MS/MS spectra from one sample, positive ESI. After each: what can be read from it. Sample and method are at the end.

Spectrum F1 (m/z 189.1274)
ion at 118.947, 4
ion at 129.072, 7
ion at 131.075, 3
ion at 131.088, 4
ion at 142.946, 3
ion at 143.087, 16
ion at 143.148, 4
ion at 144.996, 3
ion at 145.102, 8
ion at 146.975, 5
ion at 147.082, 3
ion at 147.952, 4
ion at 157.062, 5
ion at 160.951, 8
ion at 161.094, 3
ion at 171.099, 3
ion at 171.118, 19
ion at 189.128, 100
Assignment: Ion C13H17O+, likely [M+H]+ of C13H16O; structure open. Elutes at 15.8 min.
Annotated peaks: 129.072 C10H9+; 143.087 C11H11+; 145.102 C11H13+; 147.082 C10H11O+; 171.118 C13H15+; 189.128 precursor

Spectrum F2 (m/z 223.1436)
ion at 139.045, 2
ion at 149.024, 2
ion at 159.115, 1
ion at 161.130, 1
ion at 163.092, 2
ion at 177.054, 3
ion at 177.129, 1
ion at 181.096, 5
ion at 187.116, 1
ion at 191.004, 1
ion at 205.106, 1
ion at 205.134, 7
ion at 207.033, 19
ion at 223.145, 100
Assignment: Likely siloxane background ion. Elutes at 15.6 min.

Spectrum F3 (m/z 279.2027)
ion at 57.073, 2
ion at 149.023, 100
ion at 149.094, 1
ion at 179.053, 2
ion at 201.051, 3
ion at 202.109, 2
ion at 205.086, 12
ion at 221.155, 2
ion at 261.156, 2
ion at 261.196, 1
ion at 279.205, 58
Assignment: Ion formula C14H28N2NaO2+; adduct and structure open. Another ion of the same compound would help confirm this. Elutes at 15.8 min.

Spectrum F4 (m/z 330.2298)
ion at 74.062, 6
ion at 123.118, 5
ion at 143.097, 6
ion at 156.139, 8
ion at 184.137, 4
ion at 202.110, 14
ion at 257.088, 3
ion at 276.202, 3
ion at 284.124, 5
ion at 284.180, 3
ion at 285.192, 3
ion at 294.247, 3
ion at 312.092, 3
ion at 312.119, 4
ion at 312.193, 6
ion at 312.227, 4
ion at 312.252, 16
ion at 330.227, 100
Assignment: Fragments with one fitting formula: 123.118 C9H15+, 74.062 C3H8NO+. No confident formula. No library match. Elutes at 15.6 min.

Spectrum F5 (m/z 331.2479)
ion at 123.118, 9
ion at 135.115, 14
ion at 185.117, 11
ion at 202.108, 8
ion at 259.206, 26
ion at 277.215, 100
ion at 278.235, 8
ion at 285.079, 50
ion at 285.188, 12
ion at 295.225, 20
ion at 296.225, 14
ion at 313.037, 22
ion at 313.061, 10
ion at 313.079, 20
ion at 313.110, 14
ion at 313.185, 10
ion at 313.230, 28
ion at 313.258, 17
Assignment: Ion formula probably C18H35O5+. Elutes at 15.7 min.

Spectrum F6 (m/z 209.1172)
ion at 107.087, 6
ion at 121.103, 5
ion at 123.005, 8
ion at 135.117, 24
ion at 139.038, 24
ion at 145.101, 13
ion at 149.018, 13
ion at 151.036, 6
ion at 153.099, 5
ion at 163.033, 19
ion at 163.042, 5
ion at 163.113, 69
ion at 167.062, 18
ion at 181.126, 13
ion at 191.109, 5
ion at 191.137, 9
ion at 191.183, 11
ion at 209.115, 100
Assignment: Precursor loses CH2O2 to 163.113, CH2O2 + H2O to 145.101, C2H2O3 to 135.117. Formula candidates: C12H17O3+, score 0.86. If right, neutral C12H16O3, [M+H]+. Assuming C12H17O3+: fragment formulas: 163.113 C11H15O+, 145.101 C11H13+, 139.038 C7H7O3+, 135.117 C10H15+, 121.103 C9H13+, 107.087 C8H11+. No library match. Elutes at 15.7 min.

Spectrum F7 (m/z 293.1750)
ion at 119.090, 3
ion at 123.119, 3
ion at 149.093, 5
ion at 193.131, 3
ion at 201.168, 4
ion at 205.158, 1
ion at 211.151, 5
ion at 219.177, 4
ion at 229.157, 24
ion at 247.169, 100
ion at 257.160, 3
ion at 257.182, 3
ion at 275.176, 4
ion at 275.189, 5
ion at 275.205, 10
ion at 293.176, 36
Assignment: Ion formula probably C17H25O4+. Elutes at 15.8 min.
Annotated peaks: 211.151 C16H19+; 219.177 C15H23O+; 247.169 C16H23O2+; 293.176 precursor

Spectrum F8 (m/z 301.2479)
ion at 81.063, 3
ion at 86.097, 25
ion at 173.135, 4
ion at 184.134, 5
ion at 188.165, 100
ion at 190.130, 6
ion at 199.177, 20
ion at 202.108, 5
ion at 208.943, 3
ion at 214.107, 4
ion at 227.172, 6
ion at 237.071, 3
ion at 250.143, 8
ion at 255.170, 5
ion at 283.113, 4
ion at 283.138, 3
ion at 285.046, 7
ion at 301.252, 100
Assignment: Ion C16H33N2O3+, likely [M+H]+ of C16H32N2O3; structure open. Class: Carboxylic acids and derivatives. A better scan would help confirm this. Elutes at 15.6 min.
Annotated peaks: 86.097 C5H12N+; 184.134 C10H18NO2+; 188.165 C10H22NO2+; 301.252 precursor

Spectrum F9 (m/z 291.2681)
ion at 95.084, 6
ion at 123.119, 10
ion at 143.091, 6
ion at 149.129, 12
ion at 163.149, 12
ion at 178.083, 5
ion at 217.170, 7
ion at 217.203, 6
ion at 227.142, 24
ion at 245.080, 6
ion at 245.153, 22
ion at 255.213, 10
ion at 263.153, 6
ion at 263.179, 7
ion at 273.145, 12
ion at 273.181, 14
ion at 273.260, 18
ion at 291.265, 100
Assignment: Precursor loses H2O to 273.260. Fragments with one fitting formula: 163.149 C12H19+, 123.119 C9H15+. No confident formula. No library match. Elutes at 15.6 min.

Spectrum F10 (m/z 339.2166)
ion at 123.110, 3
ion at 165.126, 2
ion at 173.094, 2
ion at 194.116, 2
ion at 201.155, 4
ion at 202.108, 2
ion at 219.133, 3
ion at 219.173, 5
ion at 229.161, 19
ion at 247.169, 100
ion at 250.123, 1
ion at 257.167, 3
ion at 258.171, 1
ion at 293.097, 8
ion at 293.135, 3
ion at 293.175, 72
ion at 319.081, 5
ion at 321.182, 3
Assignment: Precursor loses C2H6O to 293.175. Formula candidates: C20H27N4O+, score 0.09. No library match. Elutes at 15.8 min.

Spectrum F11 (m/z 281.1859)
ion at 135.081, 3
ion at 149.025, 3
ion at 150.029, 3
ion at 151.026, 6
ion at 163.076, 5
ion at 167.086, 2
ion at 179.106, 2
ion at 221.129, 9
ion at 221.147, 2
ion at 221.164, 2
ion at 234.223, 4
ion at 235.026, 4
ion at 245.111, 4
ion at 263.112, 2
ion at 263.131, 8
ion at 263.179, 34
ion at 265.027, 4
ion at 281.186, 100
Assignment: Ion formula probably C15H25N2O3+. A better scan would help confirm this. Elutes at 15.7 min.

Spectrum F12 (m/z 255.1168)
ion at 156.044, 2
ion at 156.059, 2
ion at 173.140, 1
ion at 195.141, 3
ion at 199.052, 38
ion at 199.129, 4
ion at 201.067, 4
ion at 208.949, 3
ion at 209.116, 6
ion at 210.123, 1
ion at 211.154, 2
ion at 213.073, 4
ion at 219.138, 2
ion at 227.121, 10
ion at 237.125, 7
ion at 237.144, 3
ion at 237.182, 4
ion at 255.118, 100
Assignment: Ion formula C12H19N2O2S+; adduct and structure open. A better scan would help confirm this. Elutes at 15.5 min.

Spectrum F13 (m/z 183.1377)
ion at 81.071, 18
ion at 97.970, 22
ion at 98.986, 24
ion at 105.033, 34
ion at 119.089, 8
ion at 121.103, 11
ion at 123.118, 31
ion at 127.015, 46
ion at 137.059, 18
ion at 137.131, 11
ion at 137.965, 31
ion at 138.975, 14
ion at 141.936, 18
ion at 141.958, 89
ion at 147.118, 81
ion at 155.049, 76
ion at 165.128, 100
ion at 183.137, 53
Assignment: Ion C11H19O2+, likely [M+H]+ of C11H18O2; structure open. Elutes at 15.4 min.

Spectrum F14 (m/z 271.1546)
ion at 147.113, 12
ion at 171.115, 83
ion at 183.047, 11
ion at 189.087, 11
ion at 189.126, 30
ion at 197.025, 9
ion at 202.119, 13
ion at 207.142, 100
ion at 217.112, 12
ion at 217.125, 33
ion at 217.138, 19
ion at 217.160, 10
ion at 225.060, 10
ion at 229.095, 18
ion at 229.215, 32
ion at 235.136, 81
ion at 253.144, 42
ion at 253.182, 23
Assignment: Precursor loses H2O to 253.144, 2 H2O to 235.136, 3 H2O to 217.125. No confident formula. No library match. Elutes at 15.5 min.

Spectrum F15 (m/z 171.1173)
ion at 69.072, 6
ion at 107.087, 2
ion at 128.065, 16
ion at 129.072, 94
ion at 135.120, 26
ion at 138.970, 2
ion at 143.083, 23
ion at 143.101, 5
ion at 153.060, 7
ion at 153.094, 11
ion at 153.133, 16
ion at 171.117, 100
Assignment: Ion formula probably C13H15+. Another ion of the same compound would help confirm this. Some main peaks are unassigned, so the spectrum may be mixed. Elutes at 15.8 min.

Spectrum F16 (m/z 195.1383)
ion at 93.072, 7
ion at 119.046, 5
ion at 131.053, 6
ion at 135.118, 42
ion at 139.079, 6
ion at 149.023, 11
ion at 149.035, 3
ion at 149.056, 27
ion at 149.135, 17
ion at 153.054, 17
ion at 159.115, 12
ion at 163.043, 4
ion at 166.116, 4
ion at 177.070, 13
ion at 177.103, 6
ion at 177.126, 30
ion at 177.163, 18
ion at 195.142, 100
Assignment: Precursor loses C2H4O2 to 135.118. Fragments with one fitting formula: 135.118 C10H15+, 93.072 C7H9+. No confident formula. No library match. Elutes at 15.6 min.

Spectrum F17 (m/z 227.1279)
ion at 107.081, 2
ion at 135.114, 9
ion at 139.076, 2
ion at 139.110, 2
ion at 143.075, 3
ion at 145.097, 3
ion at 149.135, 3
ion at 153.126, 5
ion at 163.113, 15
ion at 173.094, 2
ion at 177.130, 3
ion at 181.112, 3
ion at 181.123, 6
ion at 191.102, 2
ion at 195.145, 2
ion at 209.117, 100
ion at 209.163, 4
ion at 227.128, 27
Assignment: Ion C12H19O4+, likely [M+H]+ of C12H18O4; structure open. A better scan would help confirm this. Elutes at 15.7 min.
Annotated peaks: 163.113 C11H15O+; 181.123 C11H17O2+; 209.117 C12H17O3+; 227.128 precursor

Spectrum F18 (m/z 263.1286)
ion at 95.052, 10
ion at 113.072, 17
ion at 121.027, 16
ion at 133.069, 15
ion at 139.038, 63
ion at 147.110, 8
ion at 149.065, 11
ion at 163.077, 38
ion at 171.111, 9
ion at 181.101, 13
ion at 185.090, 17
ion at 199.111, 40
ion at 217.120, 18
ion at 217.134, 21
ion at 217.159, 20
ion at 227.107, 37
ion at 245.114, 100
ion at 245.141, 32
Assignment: Precursor loses 2 H2O to 227.107. Fragments with one fitting formula: 113.072 C5H9N2O+. No confident formula. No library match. Elutes at 15.8 min.

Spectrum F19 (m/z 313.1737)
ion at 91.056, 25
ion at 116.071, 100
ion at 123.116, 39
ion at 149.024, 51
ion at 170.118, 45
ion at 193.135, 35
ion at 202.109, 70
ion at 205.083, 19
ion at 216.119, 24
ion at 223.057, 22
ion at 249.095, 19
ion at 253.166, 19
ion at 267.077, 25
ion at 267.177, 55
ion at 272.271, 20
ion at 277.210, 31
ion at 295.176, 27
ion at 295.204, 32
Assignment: Fragments with one fitting formula: 116.071 C5H10NO2+. No confident formula. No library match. Elutes at 15.6 min.

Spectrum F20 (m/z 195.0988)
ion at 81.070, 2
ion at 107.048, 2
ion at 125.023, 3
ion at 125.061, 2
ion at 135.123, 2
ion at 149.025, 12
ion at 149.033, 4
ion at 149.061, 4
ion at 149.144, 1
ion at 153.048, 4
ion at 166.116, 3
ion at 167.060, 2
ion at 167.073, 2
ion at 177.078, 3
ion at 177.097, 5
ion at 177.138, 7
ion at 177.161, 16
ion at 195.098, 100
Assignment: Ion formula C9H16NaO3+; adduct and structure open. Another ion of the same compound would help confirm this. Elutes at 15.8 min.

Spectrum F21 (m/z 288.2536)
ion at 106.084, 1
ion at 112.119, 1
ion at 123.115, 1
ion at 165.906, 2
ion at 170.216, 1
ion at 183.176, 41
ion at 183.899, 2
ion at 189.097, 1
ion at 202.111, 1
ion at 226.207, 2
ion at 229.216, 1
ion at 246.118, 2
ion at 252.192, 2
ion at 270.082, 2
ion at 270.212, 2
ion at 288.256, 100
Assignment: Ion formula probably C16H34NO3+. Elutes at 15.7 min.
Annotated peaks: 183.176 C12H23O+; 288.256 precursor

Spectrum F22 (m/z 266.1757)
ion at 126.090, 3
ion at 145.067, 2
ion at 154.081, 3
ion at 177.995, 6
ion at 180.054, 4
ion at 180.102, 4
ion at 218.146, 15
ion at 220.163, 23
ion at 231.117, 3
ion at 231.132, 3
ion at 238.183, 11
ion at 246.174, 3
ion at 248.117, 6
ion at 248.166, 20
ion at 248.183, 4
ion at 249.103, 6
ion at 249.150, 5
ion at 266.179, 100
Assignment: Ion C15H24NO3+, likely [M+H]+ of C15H23NO3; structure open. Elutes at 15.9 min.

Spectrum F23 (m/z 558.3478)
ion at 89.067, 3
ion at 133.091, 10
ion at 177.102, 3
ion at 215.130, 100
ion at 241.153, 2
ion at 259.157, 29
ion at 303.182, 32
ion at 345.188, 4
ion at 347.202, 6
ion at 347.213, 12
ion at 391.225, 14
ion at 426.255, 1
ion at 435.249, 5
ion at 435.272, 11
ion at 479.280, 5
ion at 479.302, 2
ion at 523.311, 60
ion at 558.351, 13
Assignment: Ion formula C25H52NO12+; adduct and structure open. A better scan would help confirm this. Elutes at 15.8 min.
Annotated peaks: 215.130 C11H19O4+; 303.182 C15H27O6+; 523.311 C25H47O11+; 558.351 precursor

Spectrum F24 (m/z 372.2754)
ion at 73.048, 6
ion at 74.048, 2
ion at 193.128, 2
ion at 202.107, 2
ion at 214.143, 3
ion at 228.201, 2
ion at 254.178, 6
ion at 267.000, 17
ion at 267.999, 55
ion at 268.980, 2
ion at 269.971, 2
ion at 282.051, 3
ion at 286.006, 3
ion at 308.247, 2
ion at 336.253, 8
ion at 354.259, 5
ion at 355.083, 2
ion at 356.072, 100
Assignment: Ion formula probably C20H38NO5+. Some main peaks are unassigned, so the spectrum may be mixed. Elutes at 15.8 min.

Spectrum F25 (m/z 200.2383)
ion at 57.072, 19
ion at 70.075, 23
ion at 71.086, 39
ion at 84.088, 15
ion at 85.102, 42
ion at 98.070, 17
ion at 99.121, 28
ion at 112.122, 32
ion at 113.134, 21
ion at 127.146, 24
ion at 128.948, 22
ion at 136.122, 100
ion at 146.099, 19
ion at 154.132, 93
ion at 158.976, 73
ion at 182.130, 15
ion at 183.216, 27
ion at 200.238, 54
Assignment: Ion formula probably C13H30N+. Some main peaks are unassigned, so the spectrum may be mixed. Elutes at 15.8 min.

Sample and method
MS platform: TripleTOF 5600
Preparation in this study: Cell-free supernatant lyophilized, extracted with cold acetone, resuspended in water:acetonitrile 95:5. Phenyl-Hexyl nanoLC, TripleTOF 5600+ ESI positive, data-dependent acquisition.
Method: TripleTOF 5600+ positive, Phenyl-Hexyl nanoLC
Run type: pooled QC
Dataset: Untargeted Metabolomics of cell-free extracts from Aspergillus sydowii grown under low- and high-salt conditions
